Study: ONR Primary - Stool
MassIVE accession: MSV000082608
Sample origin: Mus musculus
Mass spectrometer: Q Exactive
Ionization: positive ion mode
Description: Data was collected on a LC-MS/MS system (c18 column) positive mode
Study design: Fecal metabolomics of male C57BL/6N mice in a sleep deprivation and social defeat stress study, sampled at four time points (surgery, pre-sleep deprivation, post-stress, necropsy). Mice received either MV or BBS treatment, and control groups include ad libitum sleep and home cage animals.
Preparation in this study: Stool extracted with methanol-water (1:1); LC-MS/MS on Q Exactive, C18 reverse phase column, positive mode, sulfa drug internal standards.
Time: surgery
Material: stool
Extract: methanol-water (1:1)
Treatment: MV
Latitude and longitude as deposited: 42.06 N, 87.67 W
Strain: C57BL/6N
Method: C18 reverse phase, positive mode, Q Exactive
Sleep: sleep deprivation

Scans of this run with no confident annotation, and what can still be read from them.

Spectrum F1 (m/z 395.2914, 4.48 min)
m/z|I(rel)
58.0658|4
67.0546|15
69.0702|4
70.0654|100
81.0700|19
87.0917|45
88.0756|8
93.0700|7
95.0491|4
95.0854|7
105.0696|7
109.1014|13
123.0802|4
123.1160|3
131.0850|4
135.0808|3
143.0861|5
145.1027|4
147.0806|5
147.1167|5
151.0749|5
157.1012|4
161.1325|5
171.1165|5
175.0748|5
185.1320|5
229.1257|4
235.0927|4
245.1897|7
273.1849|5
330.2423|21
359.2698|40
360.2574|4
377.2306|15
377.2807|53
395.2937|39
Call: C22H39N2O4+; most likely C22H38N2O4 as [M+H]+. No structure assigned.
Annotated peaks: 67.0546 = C5H7+; 70.0654 = C4H8N+; 81.0700 = C6H9+; 87.0917 = C4H11N2+; 88.0756 = C4H10NO+; 93.0700 = C7H9+; 95.0854 = C7H11+; 105.0696 = C8H9+; 109.1014 = C8H13+; 143.0861 = C11H11+; 147.0806 = C10H11O+; 147.1167 = C11H15+; 151.0749 = C9H11O2+; 157.1012 = C12H13+; 161.1325 = C12H17+; 171.1165 = C13H15+; 175.0748 = C11H11O2+; 185.1320 = C14H17+; 245.1897 = C17H25O+; 330.2423 = C21H32NO2+ (loss of CH7NO2); 359.2698 = C22H35N2O2+ (loss of 2 H2O); 377.2807 = C22H37N2O3+ (loss of H2O); 395.2937 = C22H39N2O4+ (precursor)

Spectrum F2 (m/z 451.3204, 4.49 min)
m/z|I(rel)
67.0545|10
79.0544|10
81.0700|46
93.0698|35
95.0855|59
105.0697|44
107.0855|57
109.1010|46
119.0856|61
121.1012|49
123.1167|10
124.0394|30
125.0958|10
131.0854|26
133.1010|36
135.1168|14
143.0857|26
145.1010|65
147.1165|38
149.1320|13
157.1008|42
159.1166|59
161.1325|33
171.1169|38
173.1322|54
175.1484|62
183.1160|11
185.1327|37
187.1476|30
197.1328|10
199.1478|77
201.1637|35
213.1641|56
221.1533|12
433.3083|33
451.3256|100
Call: Low-mass fragments fit 173.1322 C13H17+, 171.1169 C13H15+, 161.1325 C12H17+, 159.1166 C12H15+, 157.1008 C12H13+, 149.1320 C11H17+, 147.1165 C11H15+, 145.1010 C11H13+, 143.0857 C11H11+, 135.1168 C10H15+, 133.1010 C10H13+, 131.0854 C10H11+, 124.0394 C6H6NO2+, 123.1167 C9H15+, 121.1012 C9H13+, 119.0856 C9H11+, 109.1010 C8H13+, 107.0855 C8H11+, 105.0697 C8H9+, 95.0855 C7H11+, 93.0698 C7H9+, 81.0700 C6H9+, 79.0544 C6H7+, 67.0545 C5H7+.

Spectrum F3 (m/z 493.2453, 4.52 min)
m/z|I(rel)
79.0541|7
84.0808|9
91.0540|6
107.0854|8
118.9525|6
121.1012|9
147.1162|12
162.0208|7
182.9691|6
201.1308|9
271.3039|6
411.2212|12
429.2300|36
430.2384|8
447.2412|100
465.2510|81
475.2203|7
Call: Tentative formulas, best first: C25H38N2O6P+ (score 0.13, explains 83%). Neutral losses: CO to 465.2510, CH2O2 to 447.2412, CH2O2 + H2O to 429.2300. Low-mass fragments fit 147.1162 C11H15+, 121.1012 C9H13+, 107.0854 C8H11+, 91.0540 C7H7+, 84.0808 C5H10N+, 79.0541 C6H7+.

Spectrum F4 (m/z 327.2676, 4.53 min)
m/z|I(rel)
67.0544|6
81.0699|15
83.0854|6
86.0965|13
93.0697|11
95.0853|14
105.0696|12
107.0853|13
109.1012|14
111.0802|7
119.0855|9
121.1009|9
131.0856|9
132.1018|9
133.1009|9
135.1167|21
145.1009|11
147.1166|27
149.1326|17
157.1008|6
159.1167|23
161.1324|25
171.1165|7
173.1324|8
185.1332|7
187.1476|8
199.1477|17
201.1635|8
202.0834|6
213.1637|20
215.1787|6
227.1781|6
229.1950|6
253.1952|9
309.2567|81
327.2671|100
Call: Neutral losses: H2O to 309.2567. Low-mass fragments fit 173.1324 C13H17+, 171.1165 C13H15+, 161.1324 C12H17+, 159.1167 C12H15+, 157.1008 C12H13+, 149.1326 C11H17+, 147.1166 C11H15+, 145.1009 C11H13+, 135.1167 C10H15+, 133.1009 C10H13+, 131.0856 C10H11+, 121.1009 C9H13+, 119.0855 C9H11+, 109.1012 C8H13+, 107.0853 C8H11+, 105.0696 C8H9+, 95.0853 C7H11+, 93.0697 C7H9+, 86.0965 C5H12N+, 83.0854 C6H11+, 81.0699 C6H9+, 67.0544 C5H7+. Commonly read as 86.0965 (leucine or isoleucine immonium), though other structures fit.

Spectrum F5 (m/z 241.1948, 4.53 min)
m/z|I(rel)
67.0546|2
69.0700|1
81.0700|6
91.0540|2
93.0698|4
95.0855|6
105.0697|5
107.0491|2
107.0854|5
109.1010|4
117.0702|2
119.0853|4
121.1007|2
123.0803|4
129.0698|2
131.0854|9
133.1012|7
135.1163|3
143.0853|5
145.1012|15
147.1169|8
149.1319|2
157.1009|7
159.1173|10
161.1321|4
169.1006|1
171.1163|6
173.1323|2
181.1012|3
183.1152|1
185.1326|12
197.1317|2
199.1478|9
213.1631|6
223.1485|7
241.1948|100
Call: C18H25+; most likely C18H28O2 as [M+H-2H2O]+. No structure assigned.
Annotated peaks: 67.0546 = C5H7+; 69.0700 = C5H9+; 81.0700 = C6H9+; 91.0540 = C7H7+; 93.0698 = C7H9+; 95.0855 = C7H11+; 105.0697 = C8H9+; 107.0854 = C8H11+; 109.1010 = C8H13+; 117.0702 = C9H9+; 119.0853 = C9H11+; 121.1007 = C9H13+; 129.0698 = C10H9+; 131.0854 = C10H11+; 133.1012 = C10H13+; 135.1163 = C10H15+; 143.0853 = C11H11+ (loss of C7H14); 145.1012 = C11H13+ (loss of C7H12); 147.1169 = C11H15+ (loss of C7H10); 149.1319 = C11H17+ (loss of C7H8); 157.1009 = C12H13+ (loss of C6H12); 159.1173 = C12H15+ (loss of C6H10); 161.1321 = C12H17+ (loss of C6H8); 169.1006 = C13H13+ (loss of C5H12); 171.1163 = C13H15+ (loss of C5H10); 173.1323 = C13H17+ (loss of C5H8); 185.1326 = C14H17+ (loss of C4H8); 197.1317 = C15H17+ (loss of C3H8); 199.1478 = C15H19+ (loss of C3H6); 213.1631 = C16H21+ (loss of C2H4); 241.1948 = C18H25+ (precursor)
Structure candidates, most likely first: 19 norandrosterone, CC12CCC3C4CCC(O)CC4CCC3C1CCC2=O as [M+H-2H2O]+ (0.26); CC1=C2CCC3C4=C(CCC3C2CC1)CC(O)CC4 as [M+H-H2O]+ (0.08); CC12CCC3C4=C(CCCC4)CCC3C1CCC2=O as [M+H-H2O]+ (0.03); other (0.63)

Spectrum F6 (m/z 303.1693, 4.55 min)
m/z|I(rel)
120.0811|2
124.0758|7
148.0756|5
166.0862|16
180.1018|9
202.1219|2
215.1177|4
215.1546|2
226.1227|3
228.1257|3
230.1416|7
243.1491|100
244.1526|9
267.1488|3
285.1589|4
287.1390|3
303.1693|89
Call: Tentatively CCC1=C(C)C(=O)NC1=Cc1[nH]c(C)c(CCC(=O)O)c1C or a related isomer (C17H22N2O3, [M+H]+). Likely class: Tetrapyrroles and derivatives.
Annotated peaks: 124.0758 = C7H10NO+; 148.0756 = C9H10NO+; 166.0862 = C9H12NO2+; 180.1018 = C10H14NO2+; 243.1491 = C15H19N2O+ (loss of C2H4O2); 285.1589 = C17H21N2O2+ (loss of H2O); 303.1693 = C17H23N2O3+ (precursor)
Structure candidates for C17H22N2O3 [M+H]+, most likely first: CCC1=C(C)C(=O)NC1=Cc1[nH]c(C)c(CCC(=O)O)c1C (0.29); CCC1=C(CC)C(=Cc2[nH]cc(CCC(=O)O)c2C)NC1=O (0.05); CCC1=C(C)C(=O)NC1=Cc1cc(C)c(CCCC(=O)O)[nH]1 (0.04); other (0.62)

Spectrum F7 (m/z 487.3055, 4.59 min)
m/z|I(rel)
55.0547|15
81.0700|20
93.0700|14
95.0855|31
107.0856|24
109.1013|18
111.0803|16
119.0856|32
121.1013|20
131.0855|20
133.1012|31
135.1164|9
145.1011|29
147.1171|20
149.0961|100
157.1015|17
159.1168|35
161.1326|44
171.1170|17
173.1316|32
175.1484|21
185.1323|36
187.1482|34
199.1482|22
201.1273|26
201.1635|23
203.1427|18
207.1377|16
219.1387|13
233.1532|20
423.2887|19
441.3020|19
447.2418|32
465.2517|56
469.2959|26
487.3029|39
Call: Ion formula C29H43O6+; adduct and structure open. This scan alone may not settle the call.
Annotated peaks: 55.0547 = C4H7+; 81.0700 = C6H9+; 93.0700 = C7H9+; 95.0855 = C7H11+; 107.0856 = C8H11+; 109.1013 = C8H13+; 111.0803 = C7H11O+; 119.0856 = C9H11+; 121.1013 = C9H13+; 131.0855 = C10H11+; 133.1012 = C10H13+; 135.1164 = C10H15+; 145.1011 = C11H13+; 147.1171 = C11H15+; 149.0961 = C10H13O+; 157.1015 = C12H13+; 159.1168 = C12H15+; 161.1326 = C12H17+; 171.1170 = C13H15+; 173.1316 = C13H17+; 175.1484 = C13H19+; 185.1323 = C14H17+; 187.1482 = C14H19+; 199.1482 = C15H19+; 201.1273 = C14H17O+; 201.1635 = C15H21+; 203.1427 = C14H19O+; 207.1377 = C13H19O2+; 219.1387 = C14H19O2+; 233.1532 = C15H21O2+; 423.2887 = C28H39O3+ (loss of CH2O2 + H2O); 469.2959 = C29H41O5+ (loss of H2O); 487.3029 = C29H43O6+ (precursor)

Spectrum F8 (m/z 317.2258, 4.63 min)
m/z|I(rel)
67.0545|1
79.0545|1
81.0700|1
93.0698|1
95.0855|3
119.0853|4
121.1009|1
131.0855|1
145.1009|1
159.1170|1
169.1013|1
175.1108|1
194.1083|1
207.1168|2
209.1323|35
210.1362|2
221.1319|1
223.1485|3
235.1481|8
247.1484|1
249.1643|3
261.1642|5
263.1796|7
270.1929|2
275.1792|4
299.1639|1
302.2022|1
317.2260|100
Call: Best ion formula, uncertain: C24H29+.
Annotated peaks: 95.0855 = C7H11+; 119.0853 = C9H11+; 207.1168 = C16H15+; 209.1323 = C16H17+; 223.1485 = C17H19+ (loss of C7H10); 235.1481 = C18H19+ (loss of C6H10); 249.1643 = C19H21+ (loss of C5H8); 261.1642 = C20H21+ (loss of C4H8); 263.1796 = C20H23+ (loss of C4H6); 275.1792 = C21H23+ (loss of C3H6); 317.2260 = C24H29+ (precursor)

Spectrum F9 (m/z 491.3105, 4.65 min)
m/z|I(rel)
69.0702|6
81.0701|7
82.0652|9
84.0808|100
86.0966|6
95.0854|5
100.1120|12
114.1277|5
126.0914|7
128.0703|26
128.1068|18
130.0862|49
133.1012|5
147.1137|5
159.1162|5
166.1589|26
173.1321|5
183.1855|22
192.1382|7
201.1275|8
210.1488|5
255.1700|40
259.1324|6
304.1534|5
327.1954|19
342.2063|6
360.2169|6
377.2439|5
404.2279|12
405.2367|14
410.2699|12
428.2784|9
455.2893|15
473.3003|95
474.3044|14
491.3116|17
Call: Best ion formula, uncertain: C27H43N2O6+.
Annotated peaks: 69.0702 = C5H9+; 81.0701 = C6H9+; 82.0652 = C5H8N+; 84.0808 = C5H10N+; 86.0966 = C5H12N+; 95.0854 = C7H11+; 100.1120 = C6H14N+; 114.1277 = C7H16N+; 126.0914 = C7H12NO+; 128.0703 = C6H10NO2+; 128.1068 = C7H14NO+; 130.0862 = C6H12NO2+; 133.1012 = C10H13+; 159.1162 = C12H15+; 166.1589 = C11H20N+; 173.1321 = C13H17+; 183.1855 = C11H23N2+; 192.1382 = C12H18NO+; 201.1275 = C14H17O+; 210.1488 = C12H20NO2+; 255.1700 = C13H23N2O3+; 259.1324 = C16H19O3+; 304.1534 = C17H22NO4+; 327.1954 = C21H27O3+; 342.2063 = C21H28NO3+; 360.2169 = C21H30NO4+; 377.2439 = C21H33N2O4+; 405.2367 = C22H33N2O5+ (loss of C5H10O); 410.2699 = C26H36NO3+ (loss of CH7NO3); 428.2784 = C26H38NO4+ (loss of CH5NO2); 455.2893 = C27H39N2O4+ (loss of 2 H2O); 473.3003 = C27H41N2O5+ (loss of H2O); 491.3116 = C27H43N2O6+ (precursor)

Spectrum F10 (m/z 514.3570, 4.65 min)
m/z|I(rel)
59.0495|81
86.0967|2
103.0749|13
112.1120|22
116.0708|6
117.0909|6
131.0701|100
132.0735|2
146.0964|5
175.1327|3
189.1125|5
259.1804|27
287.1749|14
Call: Best ion formula, uncertain: C24H52NO10+.
Annotated peaks: 59.0495 = C3H7O+; 103.0749 = C5H11O2+; 117.0909 = C6H13O2+; 131.0701 = C6H11O3+; 189.1125 = C9H17O4+

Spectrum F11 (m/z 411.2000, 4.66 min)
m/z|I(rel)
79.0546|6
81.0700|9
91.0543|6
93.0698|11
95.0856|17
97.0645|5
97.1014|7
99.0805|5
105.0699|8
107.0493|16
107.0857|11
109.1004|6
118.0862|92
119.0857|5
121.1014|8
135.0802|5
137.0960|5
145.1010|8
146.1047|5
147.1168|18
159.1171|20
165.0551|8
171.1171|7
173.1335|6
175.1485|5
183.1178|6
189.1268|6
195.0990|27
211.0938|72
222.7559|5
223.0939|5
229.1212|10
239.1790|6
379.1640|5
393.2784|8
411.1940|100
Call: Low-mass fragments fit 171.1171 C13H15+, 159.1171 C12H15+, 147.1168 C11H15+, 145.1010 C11H13+, 137.0960 C9H13O+, 121.1014 C9H13+, 119.0857 C9H11+, 118.0862 C5H12NO2+, 109.1004 C8H13+, 107.0857 C8H11+, 107.0493 C7H7O+, 105.0699 C8H9+, 99.0805 C6H11O+, 97.1014 C7H13+, 95.0856 C7H11+, 93.0698 C7H9+, 91.0543 C7H7+, 81.0700 C6H9+, 79.0546 C6H7+.

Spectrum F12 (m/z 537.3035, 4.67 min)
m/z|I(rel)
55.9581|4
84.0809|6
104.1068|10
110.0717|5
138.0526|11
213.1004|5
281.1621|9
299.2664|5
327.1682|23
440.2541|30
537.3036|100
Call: C28H42N4NaO5+; most likely C28H42N4O5 as [M+Na]+. No structure assigned. Another ion of the same compound would help confirm this.
Annotated peaks: 84.0809 = C5H10N+; 104.1068 = C5H14NO+; 110.0717 = C5H8N3+; 138.0526 = C5H9NNaO2+; 213.1004 = C11H14N2NaO+; 327.1682 = C17H24N2NaO3+; 440.2541 = C25H34N3O4+ (loss of C3H8NNaO); 537.3036 = C28H42N4NaO5+ (precursor)

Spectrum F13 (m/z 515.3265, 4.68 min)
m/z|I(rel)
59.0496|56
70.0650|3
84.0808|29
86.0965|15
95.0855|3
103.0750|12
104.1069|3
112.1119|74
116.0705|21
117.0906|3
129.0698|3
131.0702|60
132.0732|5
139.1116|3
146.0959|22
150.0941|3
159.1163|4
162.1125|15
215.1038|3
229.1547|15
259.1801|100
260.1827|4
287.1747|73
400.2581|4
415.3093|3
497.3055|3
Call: Tentative formulas, best first: C33H43N2O3+ (score 0.27, explains 91%). Low-mass fragments fit 162.1125 C7H16NO3+, 146.0959 C10H12N+, 131.0702 C6H11O3+, 116.0705 C5H10NO2+, 112.1119 C7H14N+, 86.0965 C5H12N+, 84.0808 C5H10N+, 59.0496 C3H7O+. Commonly read as 86.0965 (leucine or isoleucine immonium), 84.0808 (lysine or pipecolate immonium), though other structures fit.

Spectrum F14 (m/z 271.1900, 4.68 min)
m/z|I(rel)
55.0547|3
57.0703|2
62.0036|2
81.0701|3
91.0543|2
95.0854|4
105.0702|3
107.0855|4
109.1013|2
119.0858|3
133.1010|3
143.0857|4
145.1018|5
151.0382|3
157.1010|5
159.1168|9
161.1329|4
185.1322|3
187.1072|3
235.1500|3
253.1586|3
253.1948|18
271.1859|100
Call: Low-mass fragments fit 109.1013 C8H13+, 107.0855 C8H11+, 95.0854 C7H11+, 81.0701 C6H9+, 57.0703 C4H9+, 55.0547 C4H7+.

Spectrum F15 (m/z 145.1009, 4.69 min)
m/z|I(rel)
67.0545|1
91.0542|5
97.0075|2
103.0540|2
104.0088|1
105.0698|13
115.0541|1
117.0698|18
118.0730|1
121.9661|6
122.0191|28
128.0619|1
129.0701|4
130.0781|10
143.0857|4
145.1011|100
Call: Ion formula C11H13+; adduct and structure open.
Annotated peaks: 91.0542 = C7H7+ (loss of C4H6); 103.0540 = C8H7+ (loss of C3H6); 105.0698 = C8H9+ (loss of C3H4); 115.0541 = C9H7+ (loss of C2H6); 117.0698 = C9H9+ (loss of C2H4); 129.0701 = C10H9+ (loss of CH4); 130.0781 = C10H10+•; 145.1011 = C11H13+ (precursor)
Structure candidates for C11H14O [M+H-H2O]+, most likely first: 4-methyl-1,2,3,4-tetrahydronaphthalen-1-ol, CC1CCC(O)c2ccccc21 (0.07); 1-methyl-3,4-dihydro-2H-naphthalen-1-ol, CC1(O)CCCc2ccccc21 (0.07); 2,2-dimethyl-1,3-dihydroinden-1-ol, CC1(C)Cc2ccccc2C1O (0.03); other (0.83)

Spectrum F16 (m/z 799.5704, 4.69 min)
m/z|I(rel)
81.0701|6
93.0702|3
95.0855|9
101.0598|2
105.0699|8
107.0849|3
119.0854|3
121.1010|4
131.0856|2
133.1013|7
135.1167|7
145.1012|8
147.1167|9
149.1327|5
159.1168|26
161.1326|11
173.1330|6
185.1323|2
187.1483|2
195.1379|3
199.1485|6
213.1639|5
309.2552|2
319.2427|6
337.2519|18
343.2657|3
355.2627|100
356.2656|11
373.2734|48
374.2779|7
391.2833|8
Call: Best ion formula, uncertain: C48H79O9+. Another ion of the same compound would help confirm this.
Annotated peaks: 81.0701 = C6H9+; 95.0855 = C7H11+; 105.0699 = C8H9+; 133.1013 = C10H13+; 135.1167 = C10H15+; 145.1012 = C11H13+; 147.1167 = C11H15+; 149.1327 = C11H17+; 159.1168 = C12H15+; 161.1326 = C12H17+; 173.1330 = C13H17+; 199.1485 = C15H19+; 213.1639 = C16H21+; 319.2427 = C24H31+; 337.2519 = C24H33O+; 355.2627 = C24H35O2+; 373.2734 = C24H37O3+; 391.2833 = C24H39O4+
